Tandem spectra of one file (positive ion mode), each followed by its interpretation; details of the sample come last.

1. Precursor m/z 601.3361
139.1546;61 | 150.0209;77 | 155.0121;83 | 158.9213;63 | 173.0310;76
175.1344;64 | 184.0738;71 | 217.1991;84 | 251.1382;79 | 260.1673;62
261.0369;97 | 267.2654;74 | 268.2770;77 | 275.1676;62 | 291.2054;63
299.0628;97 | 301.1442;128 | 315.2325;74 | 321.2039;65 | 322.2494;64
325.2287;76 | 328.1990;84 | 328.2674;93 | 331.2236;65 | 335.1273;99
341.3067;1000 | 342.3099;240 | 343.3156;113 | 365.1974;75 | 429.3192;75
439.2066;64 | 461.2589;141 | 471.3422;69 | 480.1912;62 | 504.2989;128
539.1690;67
Probably LPI 18:0, C27H53O12P, as [M+H]+. Retention 7.4 min.

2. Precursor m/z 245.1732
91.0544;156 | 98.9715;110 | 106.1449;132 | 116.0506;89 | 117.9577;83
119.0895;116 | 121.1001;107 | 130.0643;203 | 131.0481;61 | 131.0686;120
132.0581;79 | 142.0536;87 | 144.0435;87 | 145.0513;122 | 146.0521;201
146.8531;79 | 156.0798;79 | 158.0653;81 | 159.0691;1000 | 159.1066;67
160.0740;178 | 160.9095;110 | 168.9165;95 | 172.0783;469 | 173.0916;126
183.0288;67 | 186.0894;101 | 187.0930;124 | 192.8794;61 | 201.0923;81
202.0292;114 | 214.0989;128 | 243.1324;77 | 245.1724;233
Tentative composition C16H22NO+. The selected precursor is its M+1 isotope peak. Retention 5.6 min.

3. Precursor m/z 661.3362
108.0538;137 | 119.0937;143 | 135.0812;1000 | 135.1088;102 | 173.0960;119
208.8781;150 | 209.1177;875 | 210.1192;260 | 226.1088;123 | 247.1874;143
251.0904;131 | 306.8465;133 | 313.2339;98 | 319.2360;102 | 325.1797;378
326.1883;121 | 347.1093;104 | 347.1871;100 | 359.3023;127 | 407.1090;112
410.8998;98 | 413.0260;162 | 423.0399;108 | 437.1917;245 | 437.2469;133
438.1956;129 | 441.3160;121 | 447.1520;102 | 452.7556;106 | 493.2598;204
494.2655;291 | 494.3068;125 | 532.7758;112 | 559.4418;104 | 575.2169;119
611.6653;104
Fragments: 437.1917 C26H29O6+, 325.1797 C21H25O3+, 209.1177 C12H17O3+, 135.0812 C9H11O+. Tentative composition C39H49O9+. Retention 6.2 min.
Chance of each structure for C39H48O9 [M+H]+: CC(C)(c1ccc(OCC(O)CO)cc1)c1ccc(OCC(O)COc2ccc(C(C)(C)c3ccc(OCC(O)CO)cc3)cc2)cc1 (0.15) | COC(O)COc1ccc(C(C)(C)c2ccc(OCC(O)COc3ccc(C(C)(C)c4ccc(OCC(O)OC)cc4)cc3)cc2)cc1 (0.10) | other (0.75)

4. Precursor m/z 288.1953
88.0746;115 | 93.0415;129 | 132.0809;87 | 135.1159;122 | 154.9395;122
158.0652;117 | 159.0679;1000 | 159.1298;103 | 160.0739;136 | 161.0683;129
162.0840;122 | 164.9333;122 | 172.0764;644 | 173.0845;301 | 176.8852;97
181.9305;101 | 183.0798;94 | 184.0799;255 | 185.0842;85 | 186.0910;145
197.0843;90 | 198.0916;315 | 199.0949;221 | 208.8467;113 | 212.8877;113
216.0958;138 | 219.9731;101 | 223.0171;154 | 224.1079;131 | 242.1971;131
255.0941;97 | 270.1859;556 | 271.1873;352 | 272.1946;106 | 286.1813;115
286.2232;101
Composition C18H26NO2+; not identified further. Much of the strong signal is not assigned to this ion. Retention 5.2 min.

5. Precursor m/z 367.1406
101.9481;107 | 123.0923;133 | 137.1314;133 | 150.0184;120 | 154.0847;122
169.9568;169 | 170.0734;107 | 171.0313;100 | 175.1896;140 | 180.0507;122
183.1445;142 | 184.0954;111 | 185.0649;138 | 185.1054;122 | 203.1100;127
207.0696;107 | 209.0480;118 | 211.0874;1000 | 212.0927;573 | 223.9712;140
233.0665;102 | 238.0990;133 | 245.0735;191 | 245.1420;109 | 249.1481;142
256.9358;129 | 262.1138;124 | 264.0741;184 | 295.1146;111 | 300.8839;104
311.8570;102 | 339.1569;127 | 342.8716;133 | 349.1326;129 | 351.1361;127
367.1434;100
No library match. No confident formula. Mass differences fit C5H7NO3 to 238.0990. Small ions: 123.0923 C7H11N2+. Retention 4.0 min.

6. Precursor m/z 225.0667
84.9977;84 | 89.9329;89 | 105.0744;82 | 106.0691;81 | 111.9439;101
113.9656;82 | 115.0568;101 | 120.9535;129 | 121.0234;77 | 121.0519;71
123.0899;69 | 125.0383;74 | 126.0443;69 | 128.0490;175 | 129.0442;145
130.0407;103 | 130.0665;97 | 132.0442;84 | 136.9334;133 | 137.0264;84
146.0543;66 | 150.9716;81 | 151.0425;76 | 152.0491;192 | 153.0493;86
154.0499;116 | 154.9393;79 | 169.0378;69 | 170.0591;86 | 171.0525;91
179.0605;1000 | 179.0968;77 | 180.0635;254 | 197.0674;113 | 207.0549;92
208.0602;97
Fragments: 179.0605 C12H7N2+, 152.0491 C11H6N+. Tentatively phenazine-1-carboxylic acid, O=C(O)c1cccc2nc3ccccc3nc12 (C13H8N2O2, [M+H]+). Likely class: Diazanaphthalenes. Retention 4.7 min.
Chance of each structure for C13H8N2O2 [M+H]+: phenazine-1-carboxylic acid, O=C(O)c1cccc2nc3ccccc3nc12 (0.61) | other (0.39)

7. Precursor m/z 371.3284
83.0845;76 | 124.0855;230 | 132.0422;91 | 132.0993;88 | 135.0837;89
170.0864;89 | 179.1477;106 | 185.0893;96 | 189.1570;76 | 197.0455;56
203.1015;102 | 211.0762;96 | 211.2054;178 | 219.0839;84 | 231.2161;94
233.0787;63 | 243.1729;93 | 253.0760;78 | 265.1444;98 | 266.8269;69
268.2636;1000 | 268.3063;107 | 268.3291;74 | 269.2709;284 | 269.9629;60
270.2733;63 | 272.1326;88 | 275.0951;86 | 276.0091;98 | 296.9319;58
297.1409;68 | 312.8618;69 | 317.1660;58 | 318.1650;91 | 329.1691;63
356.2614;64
Composition C21H43N2O3+; not identified further. This scan alone may not settle the call. Retention 6.1 min.

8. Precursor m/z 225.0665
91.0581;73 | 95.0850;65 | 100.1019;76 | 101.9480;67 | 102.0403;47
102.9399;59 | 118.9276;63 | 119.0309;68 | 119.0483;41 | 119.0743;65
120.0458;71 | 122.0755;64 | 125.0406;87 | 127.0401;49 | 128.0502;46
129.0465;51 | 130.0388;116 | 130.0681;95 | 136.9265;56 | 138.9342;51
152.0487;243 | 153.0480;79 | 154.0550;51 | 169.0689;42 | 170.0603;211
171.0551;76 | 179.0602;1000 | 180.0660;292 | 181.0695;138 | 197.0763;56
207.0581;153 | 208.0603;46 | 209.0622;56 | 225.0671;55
Fragments: 179.0602 C12H7N2+, 152.0487 C11H6N+. Tentatively phenazine-1-carboxylic acid, O=C(O)c1cccc2nc3ccccc3nc12 (C13H8N2O2, [M+H]+). Likely class: Diazanaphthalenes. Retention 5.3 min.
Chance of each structure for C13H8N2O2 [M+H]+: phenazine-1-carboxylic acid, O=C(O)c1cccc2nc3ccccc3nc12 (0.61) | other (0.39)

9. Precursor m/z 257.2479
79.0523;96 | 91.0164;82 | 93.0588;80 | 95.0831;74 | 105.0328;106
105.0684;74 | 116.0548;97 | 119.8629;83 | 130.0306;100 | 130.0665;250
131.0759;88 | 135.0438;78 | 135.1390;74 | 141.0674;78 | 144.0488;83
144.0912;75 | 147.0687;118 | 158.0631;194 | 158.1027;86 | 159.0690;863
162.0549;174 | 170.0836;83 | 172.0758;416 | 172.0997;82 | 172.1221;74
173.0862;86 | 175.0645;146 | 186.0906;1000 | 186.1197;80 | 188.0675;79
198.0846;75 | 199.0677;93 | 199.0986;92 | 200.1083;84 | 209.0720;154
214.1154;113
Tentative composition C16H33O2+. Much of the strong signal is not assigned to this ion. Retention 5.6 min.

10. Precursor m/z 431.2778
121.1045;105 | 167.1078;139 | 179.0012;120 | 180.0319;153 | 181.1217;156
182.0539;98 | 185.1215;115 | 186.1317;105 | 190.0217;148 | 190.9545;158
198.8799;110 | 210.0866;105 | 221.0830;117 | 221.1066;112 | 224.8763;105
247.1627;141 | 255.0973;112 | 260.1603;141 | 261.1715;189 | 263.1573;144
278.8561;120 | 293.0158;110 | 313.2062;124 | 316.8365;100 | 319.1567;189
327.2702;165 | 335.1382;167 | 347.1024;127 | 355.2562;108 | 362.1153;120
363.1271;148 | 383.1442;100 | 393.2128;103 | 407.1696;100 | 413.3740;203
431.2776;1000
Tentative composition C24H40NaO5+. Another ion of the same compound would help confirm this. Much of the strong signal is not assigned to this ion. Retention 5.5 min.

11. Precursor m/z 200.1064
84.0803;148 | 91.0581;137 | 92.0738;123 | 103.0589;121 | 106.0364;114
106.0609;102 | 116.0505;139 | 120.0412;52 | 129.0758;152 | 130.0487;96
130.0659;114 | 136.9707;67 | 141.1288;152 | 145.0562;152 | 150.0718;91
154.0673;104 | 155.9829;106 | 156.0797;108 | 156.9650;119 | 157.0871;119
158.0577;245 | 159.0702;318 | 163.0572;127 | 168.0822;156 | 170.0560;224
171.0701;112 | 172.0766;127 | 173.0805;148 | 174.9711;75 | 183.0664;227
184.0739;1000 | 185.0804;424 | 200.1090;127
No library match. No confident formula. Small ions: 130.0659 C9H8N+, 116.0505 C8H6N+. Retention 3.9 min.

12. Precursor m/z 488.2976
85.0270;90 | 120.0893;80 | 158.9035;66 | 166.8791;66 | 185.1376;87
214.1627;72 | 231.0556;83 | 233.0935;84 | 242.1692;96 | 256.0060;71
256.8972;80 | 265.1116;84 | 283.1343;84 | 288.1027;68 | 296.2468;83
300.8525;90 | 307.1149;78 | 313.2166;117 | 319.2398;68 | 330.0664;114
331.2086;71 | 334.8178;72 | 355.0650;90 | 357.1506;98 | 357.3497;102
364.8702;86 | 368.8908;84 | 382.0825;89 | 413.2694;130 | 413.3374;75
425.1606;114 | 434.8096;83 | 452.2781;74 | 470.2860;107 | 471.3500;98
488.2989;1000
Peaks explained: 413.2694 C26H37O4+, 313.2166 C21H29O2+. Tentatively glycocholic acid, CC(CCC(=O)NCC(=O)O)C1CCC2C3C(O)CC4CC(O)CCC4(C)C3CC(O)C12C or a related isomer (C26H43NO6, [M+Na]+). Retention 5.0 min.

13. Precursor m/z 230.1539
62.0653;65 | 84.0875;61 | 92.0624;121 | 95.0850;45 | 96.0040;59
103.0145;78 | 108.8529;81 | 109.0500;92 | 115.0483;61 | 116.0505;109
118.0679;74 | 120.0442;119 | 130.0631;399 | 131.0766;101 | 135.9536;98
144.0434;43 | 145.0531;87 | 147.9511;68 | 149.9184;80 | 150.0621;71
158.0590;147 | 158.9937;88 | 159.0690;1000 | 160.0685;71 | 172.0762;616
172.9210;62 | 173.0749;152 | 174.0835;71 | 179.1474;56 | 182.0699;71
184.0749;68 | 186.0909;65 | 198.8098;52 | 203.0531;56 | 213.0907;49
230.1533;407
Composition C15H20NO+; not identified further. This scan alone may not settle the call. Retention 5.0 min.

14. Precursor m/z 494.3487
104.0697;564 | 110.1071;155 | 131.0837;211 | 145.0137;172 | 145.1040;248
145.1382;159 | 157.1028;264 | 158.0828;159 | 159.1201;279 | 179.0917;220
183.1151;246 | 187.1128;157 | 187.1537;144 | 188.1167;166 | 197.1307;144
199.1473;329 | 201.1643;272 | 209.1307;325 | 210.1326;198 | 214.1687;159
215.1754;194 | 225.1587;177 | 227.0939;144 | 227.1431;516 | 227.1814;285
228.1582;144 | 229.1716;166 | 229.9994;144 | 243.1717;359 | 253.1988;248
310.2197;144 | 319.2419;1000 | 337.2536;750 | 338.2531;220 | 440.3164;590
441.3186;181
Main product ions: 440.3164 C28H42NO3+, 104.0697 C4H10NO2+. Ion C28H48NO6+, likely [M+H]+ of C28H47NO6; structure open. Much of the strong signal is not assigned to this ion. Retention 5.6 min.

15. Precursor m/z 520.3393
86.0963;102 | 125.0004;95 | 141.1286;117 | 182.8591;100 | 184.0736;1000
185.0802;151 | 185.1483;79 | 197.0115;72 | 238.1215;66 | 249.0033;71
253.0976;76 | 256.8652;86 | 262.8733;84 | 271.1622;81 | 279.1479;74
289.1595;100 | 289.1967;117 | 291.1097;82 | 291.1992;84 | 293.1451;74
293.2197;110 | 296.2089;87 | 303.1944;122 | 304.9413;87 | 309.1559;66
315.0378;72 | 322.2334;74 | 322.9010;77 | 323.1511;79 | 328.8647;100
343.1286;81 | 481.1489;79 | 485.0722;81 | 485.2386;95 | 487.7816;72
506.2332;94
Assigned ions: 185.0802 C9H13O4+, 184.0736 C5H15NO4P+, 86.0963 C5H12N+. Ion C26H51NO7P+, likely [M+H]+ of C26H50NO7P; structure open. Likely class: Glycerophospholipids. Retention 6.5 min.

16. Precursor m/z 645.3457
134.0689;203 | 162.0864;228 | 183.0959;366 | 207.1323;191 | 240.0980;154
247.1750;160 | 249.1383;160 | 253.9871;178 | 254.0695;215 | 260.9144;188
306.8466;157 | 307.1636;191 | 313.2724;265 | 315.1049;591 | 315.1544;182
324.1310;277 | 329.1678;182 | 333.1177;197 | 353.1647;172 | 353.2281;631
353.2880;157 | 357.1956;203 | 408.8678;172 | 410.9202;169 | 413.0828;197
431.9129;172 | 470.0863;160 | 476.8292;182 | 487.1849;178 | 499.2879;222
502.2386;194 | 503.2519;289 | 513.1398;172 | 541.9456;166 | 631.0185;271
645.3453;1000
Tentative composition C30H54NaO13+. This scan alone may not settle the call. Retention 6.4 min.

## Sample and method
Organism or sample type: Pseudomonas aeruginosa
Mass spectrometer: maXis
Strain: PACF08
Treatment: bicarbonate
Project: Bicarbonate and Pseudomonas 3D
Keywords: 3D Microbial culture
MassIVE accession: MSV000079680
